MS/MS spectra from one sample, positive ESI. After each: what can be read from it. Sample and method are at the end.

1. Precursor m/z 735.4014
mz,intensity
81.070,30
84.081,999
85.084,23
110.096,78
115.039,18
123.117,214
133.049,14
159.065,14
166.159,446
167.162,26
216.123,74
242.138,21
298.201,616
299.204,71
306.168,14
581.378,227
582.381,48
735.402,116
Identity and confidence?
Small ions: 166.159 C11H20N+, 123.117 C9H15+, 110.096 C7H12N+, 84.081 C5H10N+. No confident formula. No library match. RT = 208 s

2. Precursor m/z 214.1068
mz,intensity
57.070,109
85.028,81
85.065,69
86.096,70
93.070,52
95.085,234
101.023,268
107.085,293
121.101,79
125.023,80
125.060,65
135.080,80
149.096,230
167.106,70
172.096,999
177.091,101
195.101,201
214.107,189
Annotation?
Likely formula C10H15NO4 ([M+H]+, ion C10H16NO4+). Estimated probability 0.78. RT = 201 s.
Peak formulas, by exact mass: 214.107 = C10H16NO4+ (precursor) | 172.096 = C8H14NO3+ (C2H2O lost) | 135.080 = C9H11O+ (CH5NO3 lost) | 125.060 = C7H9O2+ (C3H7NO2 lost) | 125.023 = C6H5O3+ (C4H11NO lost) | 121.101 = C9H13+ (CH3NO4 lost) | 107.085 = C8H11+ | 101.023 = C4H5O3+ | 95.085 = C7H11+ | 93.070 = C7H9+ | 86.096 = C5H12N+ | 85.065 = C5H9O+ | 85.028 = C4H5O2+ | 57.070 = C4H9+

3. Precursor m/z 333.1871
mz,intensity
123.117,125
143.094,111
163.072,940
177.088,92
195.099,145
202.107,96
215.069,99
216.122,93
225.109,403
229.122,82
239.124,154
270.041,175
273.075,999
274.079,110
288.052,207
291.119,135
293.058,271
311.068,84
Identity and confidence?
Best ion formula, uncertain: C12H25N6O5+. RT = 221 s

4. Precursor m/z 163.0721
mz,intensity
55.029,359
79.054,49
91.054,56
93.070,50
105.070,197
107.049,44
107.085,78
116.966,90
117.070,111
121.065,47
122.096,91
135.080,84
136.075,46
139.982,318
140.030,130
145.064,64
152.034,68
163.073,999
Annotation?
Small ions: 121.065 C8H9O+, 107.085 C8H11+, 107.049 C7H7O+, 93.070 C7H9+, 91.054 C7H7+, 79.054 C6H7+, 55.029 C2H3N2+. No confident formula. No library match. RT = 212 s

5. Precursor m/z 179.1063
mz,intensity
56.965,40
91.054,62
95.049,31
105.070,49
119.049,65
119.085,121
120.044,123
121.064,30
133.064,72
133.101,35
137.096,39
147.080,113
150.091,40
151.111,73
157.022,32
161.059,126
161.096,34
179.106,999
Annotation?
The ion is C11H15O2+. Estimated probability 1.00. RT = 220 s.
Peak formulas, by exact mass: 179.106 = C11H15O2+ (precursor) | 161.096 = C11H13O+ (H2O lost) | 151.111 = C10H15O+ (CO lost) | 147.080 = C10H11O+ (CH4O lost) | 137.096 = C9H13O+ (C2H2O lost) | 133.101 = C10H13+ (CH2O2 lost) | 133.064 = C9H9O+ (C2H6O lost) | 121.064 = C8H9O+ (C3H6O lost) | 119.085 = C9H11+ (C2H4O2 lost) | 119.049 = C8H7O+ (C3H8O lost) | 105.070 = C8H9+ (C3H6O2 lost) | 95.049 = C6H7O+ (C5H8O lost) | 91.054 = C7H7+ (C4H8O2 lost)

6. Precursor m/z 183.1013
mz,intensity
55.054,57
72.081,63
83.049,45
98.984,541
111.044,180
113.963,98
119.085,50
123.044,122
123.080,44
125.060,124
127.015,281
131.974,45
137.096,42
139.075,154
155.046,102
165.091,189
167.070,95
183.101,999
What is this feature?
The ion is C10H15O3+. RT = 209 s

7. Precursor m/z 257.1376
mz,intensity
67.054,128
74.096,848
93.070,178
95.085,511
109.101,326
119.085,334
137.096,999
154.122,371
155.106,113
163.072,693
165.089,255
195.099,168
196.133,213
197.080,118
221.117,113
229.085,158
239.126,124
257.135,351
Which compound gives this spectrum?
Best ion formula, uncertain: C13H21O5+. Estimated probability 0.82. RT = 212 s.
Structure candidates for C13H20O5 [M+H]+, most likely first: 5% 4-(1-ethoxycarbonyl-2-oxocyclohexyl)butanoic acid, CCOC(=O)C1(CCCC(=O)O)CCCCC1=O | 4% 3-(1-ethoxycarbonyl-2-oxocycloheptyl)propanoic acid, CCOC(=O)C1(CCC(=O)O)CCCCCC1=O | 3% COC(=O)C(C)CC1(C(=O)OC)CCCCC1=O | 88% none of these
Peak formulas, by exact mass: 257.135 = C13H21O5+ (precursor) | 221.117 = C13H17O3+ (2 H2O lost) | 197.080 = C10H13O4+ (C3H8O lost) | 155.106 = C9H15O2+ | 137.096 = C9H13O+ | 119.085 = C9H11+ | 109.101 = C8H13+ | 95.085 = C7H11+ | 93.070 = C7H9+ | 67.054 = C5H7+

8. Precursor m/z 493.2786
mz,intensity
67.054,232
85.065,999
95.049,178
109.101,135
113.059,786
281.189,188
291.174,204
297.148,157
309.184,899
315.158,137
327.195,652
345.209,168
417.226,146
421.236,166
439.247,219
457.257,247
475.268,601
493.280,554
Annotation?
Likely formula C27H40O8 ([M+H]+, ion C27H41O8+). Class: Steroids and steroid derivatives. Estimated probability 0.88. RT = 213 s.
Peak formulas, by exact mass: 493.280 = C27H41O8+ (precursor) | 475.268 = C27H39O7+ (H2O lost) | 457.257 = C27H37O6+ (2 H2O lost) | 439.247 = C27H35O5+ (3 H2O lost) | 421.236 = C27H33O4+ (H8O4 lost) | 417.226 = C24H33O6+ (C3H8O2 lost) | 327.195 = C21H27O3+ | 315.158 = C19H23O4+ | 281.189 = C20H25O+ | 113.059 = C6H9O2+ | 109.101 = C8H13+ | 95.049 = C6H7O+ | 85.065 = C5H9O+ | 67.054 = C5H7+

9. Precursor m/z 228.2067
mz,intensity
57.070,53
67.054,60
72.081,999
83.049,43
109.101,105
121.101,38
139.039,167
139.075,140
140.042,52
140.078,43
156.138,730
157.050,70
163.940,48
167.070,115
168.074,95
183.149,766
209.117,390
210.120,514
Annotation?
The ion is C12H26N3O+. This scan alone may not settle the call. Estimated probability 0.94. RT = 213 s.
Peak formulas, by exact mass: 183.149 = C10H19N2O+ (C2H7N lost) | 156.138 = C9H18NO+ (C3H8N2 lost) | 109.101 = C8H13+ | 83.049 = C5H7O+ | 72.081 = C4H10N+ | 67.054 = C5H7+ | 57.070 = C4H9+

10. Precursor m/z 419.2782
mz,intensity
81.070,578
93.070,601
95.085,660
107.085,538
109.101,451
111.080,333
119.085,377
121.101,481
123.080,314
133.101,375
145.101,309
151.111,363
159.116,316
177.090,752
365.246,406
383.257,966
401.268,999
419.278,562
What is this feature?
Likely formula C25H38O5 ([M+H]+, ion C25H39O5+). Estimated probability 0.87. RT = 217 s.
Peak formulas, by exact mass: 419.278 = C25H39O5+ (precursor) | 401.268 = C25H37O4+ (H2O lost) | 383.257 = C25H35O3+ (2 H2O lost) | 365.246 = C25H33O2+ (3 H2O lost) | 177.090 = C11H13O2+ | 159.116 = C12H15+ | 151.111 = C10H15O+ | 145.101 = C11H13+ | 133.101 = C10H13+ | 123.080 = C8H11O+ | 121.101 = C9H13+ | 119.085 = C9H11+ | 111.080 = C7H11O+ | 109.101 = C8H13+ | 107.085 = C8H11+ | 95.085 = C7H11+ | 93.070 = C7H9+ | 81.070 = C6H9+

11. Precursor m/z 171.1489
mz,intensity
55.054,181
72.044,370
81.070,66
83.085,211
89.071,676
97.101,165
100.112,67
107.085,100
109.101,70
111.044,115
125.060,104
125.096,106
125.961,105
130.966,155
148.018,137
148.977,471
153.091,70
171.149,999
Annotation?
[M+H]+ of C9H18N2O; a weak lead is 3-Cyclohexyl-1,1-dimethylurea, CN(C)C(=O)NC1CCCCC1 or something close to it. Estimated probability 0.56. RT = 209 s.
Structure candidates for C9H18N2O [M+H]+, most likely first: 48% 3-Cyclohexyl-1,1-dimethylurea, CN(C)C(=O)NC1CCCCC1 | 52% none of these
Peak formulas, by exact mass: 171.149 = C9H19N2O+ (precursor) | 125.096 = C8H13O+ (CH6N2 lost) | 109.101 = C8H13+ (CH6N2O lost) | 107.085 = C8H11+ (CH8N2O lost) | 100.112 = C6H14N+ (C3H5NO lost) | 97.101 = C7H13+ (C2H6N2O lost) | 89.071 = C3H9N2O+ (C6H10 lost) | 83.085 = C6H11+ (C3H8N2O lost) | 81.070 = C6H9+ (C3H10N2O lost) | 72.044 = C3H6NO+ (C6H13N lost) | 55.054 = C4H7+

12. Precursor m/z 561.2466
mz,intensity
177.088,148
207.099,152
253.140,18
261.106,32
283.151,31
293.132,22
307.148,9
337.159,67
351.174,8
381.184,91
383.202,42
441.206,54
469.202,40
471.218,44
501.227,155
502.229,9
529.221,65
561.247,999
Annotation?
Best ion formula, uncertain: C20H38N6NaO11+. Another ion of the same compound would help confirm this. Estimated probability 0.76. RT = 206 s.
Peak formulas, by exact mass: 561.247 = C20H38N6NaO11+ (precursor) | 529.221 = C19H34N6NaO10+ (CH4O lost) | 501.227 = C18H34N6NaO9+ (C2H4O2 lost) | 381.184 = C14H26N6NaO5+ | 307.148 = C11H20N6NaO3+ | 261.106 = C9H14N6NaO2+

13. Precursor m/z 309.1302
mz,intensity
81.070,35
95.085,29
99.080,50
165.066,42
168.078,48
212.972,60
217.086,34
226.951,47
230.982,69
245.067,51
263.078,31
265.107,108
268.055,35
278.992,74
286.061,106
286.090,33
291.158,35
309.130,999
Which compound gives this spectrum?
Best ion formula, uncertain: C14H22NaO6+. Another ion of the same compound would help confirm this. RT = 211 s

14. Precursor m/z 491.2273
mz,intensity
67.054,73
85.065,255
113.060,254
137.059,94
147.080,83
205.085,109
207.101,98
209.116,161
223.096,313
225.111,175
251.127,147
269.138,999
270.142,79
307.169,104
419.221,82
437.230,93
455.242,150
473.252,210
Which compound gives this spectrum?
Best ion formula, uncertain: C26H35O9+. Estimated probability 0.63. RT = 219 s.
Peak formulas, by exact mass: 307.169 = C21H23O2+ | 269.138 = C14H21O5+ | 251.127 = C14H19O4+ | 225.111 = C12H17O4+ | 223.096 = C12H15O4+ | 209.116 = C12H17O3+ | 207.101 = C12H15O3+ | 205.085 = C12H13O3+ | 147.080 = C10H11O+ | 137.059 = C8H9O2+ | 113.060 = C6H9O2+ | 85.065 = C5H9O+ | 67.054 = C5H7+

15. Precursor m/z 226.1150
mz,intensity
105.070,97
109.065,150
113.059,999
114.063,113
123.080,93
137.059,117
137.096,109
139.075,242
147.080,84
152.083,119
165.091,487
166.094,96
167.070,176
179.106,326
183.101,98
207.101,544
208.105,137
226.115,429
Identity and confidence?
Likely formula C12H16O4 ([M+H]+, ion C12H17O4+). What was isolated is the M+1 isotope of that ion. Estimated probability 0.90. RT = 218 s

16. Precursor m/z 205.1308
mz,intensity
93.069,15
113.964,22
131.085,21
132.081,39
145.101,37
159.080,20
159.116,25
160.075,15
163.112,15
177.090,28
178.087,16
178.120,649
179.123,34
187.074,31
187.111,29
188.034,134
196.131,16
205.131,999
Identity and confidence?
Best ion formula, uncertain: C10H18N2NaO+. This scan alone may not settle the call. Estimated probability 0.81. RT = 214 s.
Peak formulas, by exact mass: 205.131 = C10H18N2NaO+ (precursor) | 178.120 = C9H17NNaO+ (HCN lost) | 132.081 = C9H10N+ (CH8NNaO lost)

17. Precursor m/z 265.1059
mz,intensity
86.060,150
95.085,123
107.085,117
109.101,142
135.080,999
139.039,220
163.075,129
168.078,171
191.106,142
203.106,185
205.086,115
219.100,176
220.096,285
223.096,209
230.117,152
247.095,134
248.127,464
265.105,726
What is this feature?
Losses from the precursor: H2O to 247.095, C2H2O to 223.096, CH2O2 to 219.100, C2H2O3 to 191.106. Small ions: 139.039 C7H7O3+, 135.080 C9H11O+, 109.101 C8H13+, 107.085 C8H11+, 95.085 C7H11+, 86.060 C4H8NO+. No confident formula. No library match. RT = 206 s

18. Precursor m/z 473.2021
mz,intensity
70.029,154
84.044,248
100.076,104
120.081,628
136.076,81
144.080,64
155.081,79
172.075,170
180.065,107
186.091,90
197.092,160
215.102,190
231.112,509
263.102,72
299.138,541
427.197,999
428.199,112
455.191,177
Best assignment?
Likely formula C23H28N4O7 ([M+H]+, ion C23H29N4O7+). Estimated probability 0.75. RT = 204 s.
Peak formulas, by exact mass: 455.191 = C23H27N4O6+ (H2O lost) | 427.197 = C22H27N4O5+ (CH2O2 lost) | 299.138 = C17H19N2O3+ | 263.102 = C13H15N2O4+ | 231.112 = C13H15N2O2+ | 215.102 = C9H15N2O4+ | 197.092 = C9H13N2O3+ | 186.091 = C12H12NO+ | 180.065 = C9H10NO3+ | 172.075 = C11H10NO+ | 155.081 = C7H11N2O2+ | 144.080 = C10H10N+ | 136.076 = C8H10NO+ | 120.081 = C8H10N+ | 100.076 = C5H10NO+ | 84.044 = C4H6NO+ | 70.029 = C3H4NO+

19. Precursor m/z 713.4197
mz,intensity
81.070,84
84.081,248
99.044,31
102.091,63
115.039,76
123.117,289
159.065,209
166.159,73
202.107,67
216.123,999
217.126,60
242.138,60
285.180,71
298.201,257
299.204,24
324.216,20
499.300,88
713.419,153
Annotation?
Best ion formula, uncertain: C36H61N2O12+. Estimated probability 0.67. RT = 208 s.
Peak formulas, by exact mass: 713.419 = C36H61N2O12+ (precursor) | 499.300 = C25H43N2O8+ | 298.201 = C16H28NO4+ | 285.180 = C14H25N2O4+ | 242.138 = C12H20NO4+ | 216.123 = C10H18NO4+ | 202.107 = C9H16NO4+ | 166.159 = C11H20N+ | 159.065 = C7H11O4+ | 123.117 = C9H15+ | 115.039 = C5H7O3+ | 102.091 = C5H12NO+ | 84.081 = C5H10N+ | 81.070 = C6H9+

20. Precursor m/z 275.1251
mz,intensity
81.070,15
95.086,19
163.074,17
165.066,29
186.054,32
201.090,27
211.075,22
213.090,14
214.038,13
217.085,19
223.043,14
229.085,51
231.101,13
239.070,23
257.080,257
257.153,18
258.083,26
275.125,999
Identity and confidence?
Best ion formula, uncertain: C14H20NaO4+. Another ion of the same compound would help confirm this. RT = 210 s

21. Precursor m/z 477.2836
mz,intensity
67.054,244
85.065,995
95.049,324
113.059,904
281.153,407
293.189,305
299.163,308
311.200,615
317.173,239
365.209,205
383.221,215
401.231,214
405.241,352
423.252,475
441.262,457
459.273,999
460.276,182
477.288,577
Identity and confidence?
Losses from the precursor: H2O to 459.273, 2 H2O to 441.262, 3 H2O to 423.252. Small ions: 113.059 C6H9O2+, 95.049 C6H7O+, 85.065 C5H9O+, 67.054 C5H7+. No confident formula. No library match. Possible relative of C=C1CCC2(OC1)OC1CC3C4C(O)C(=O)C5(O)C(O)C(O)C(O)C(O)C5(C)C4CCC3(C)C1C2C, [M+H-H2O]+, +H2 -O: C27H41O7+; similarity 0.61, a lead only. RT = 205 s

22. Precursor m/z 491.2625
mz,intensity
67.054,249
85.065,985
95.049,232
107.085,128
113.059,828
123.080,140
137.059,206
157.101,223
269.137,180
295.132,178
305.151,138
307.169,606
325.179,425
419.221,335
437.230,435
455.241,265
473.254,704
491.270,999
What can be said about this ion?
Losses from the precursor: 2 H2O to 455.241. Small ions: 157.101 C12H13+, 123.080 C8H11O+, 113.059 C6H9O2+, 107.085 C8H11+, 95.049 C6H7O+, 85.065 C5H9O+, 67.054 C5H7+. No confident formula. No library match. RT = 221 s

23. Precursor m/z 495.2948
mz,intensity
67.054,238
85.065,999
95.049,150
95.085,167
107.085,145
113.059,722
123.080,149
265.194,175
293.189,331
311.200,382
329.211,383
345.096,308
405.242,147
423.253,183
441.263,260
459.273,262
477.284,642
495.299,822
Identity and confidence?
Losses from the precursor: H2O to 477.284, 2 H2O to 459.273, 3 H2O to 441.263. Formula candidates: C27H43O8+ (80% of fragment height); C28H39N4O4+ (95% of fragment height). If C27H43O8+: main product ions: 477.284 C27H41O7+, 459.273 C27H39O6+, 441.263 C27H37O5+, 423.253 C27H35O4+, 405.242 C27H33O3+, 329.211 C21H29O3+, 265.194 C20H25+, 123.080 C8H11O+, 113.059 C6H9O2+, 107.085 C8H11+, 95.085 C7H11+, 95.049 C6H7O+, 85.065 C5H9O+, 67.054 C5H7+. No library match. RT = 221 s

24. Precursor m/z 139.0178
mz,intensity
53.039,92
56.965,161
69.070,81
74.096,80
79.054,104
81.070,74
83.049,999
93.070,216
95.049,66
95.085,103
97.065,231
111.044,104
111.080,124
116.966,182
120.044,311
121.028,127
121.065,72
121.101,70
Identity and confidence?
No confident formula. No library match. RT = 212 s

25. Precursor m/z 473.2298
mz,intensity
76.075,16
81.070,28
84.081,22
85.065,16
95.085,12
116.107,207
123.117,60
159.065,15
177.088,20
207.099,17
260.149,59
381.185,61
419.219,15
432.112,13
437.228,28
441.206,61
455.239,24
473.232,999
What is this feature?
Small ions: 159.065 C7H11O4+, 123.117 C9H15+, 116.107 C6H14NO+, 95.085 C7H11+, 85.065 C5H9O+, 84.081 C5H10N+, 81.070 C6H9+, 76.075 C3H10NO+. No confident formula. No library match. RT = 220 s

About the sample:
Organism or sample type: Alternaria
Acquired on: Q Exactive
Run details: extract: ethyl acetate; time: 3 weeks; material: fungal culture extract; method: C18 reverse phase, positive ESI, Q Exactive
Dataset: Chemical and Genetic Fungal Diversity
